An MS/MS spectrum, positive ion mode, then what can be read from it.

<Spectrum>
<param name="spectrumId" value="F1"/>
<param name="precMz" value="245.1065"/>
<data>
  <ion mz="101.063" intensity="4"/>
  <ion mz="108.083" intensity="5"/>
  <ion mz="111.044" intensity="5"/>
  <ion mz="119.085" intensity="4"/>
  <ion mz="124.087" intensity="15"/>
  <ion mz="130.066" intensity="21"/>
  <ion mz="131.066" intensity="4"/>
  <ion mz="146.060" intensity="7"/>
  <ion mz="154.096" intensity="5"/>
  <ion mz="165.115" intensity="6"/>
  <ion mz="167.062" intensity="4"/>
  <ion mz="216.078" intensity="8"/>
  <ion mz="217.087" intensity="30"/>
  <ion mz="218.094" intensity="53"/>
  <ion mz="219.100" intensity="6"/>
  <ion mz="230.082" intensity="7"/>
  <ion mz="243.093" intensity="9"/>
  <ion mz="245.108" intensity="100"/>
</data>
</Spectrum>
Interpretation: Composition C17H13N2+; not identified further. A better scan would help confirm this. RT 7.8 min.

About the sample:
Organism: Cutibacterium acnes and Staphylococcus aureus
Instrument: maXis
Sample: strain: KPA171202 and JE2; treatment: coculture; method: C18 reversed phase, ESI positive, maXis Q-TOF; setting: anaerobic culture; medium: BHI liquid medium; material: culture supernatant XAD16 extract
Data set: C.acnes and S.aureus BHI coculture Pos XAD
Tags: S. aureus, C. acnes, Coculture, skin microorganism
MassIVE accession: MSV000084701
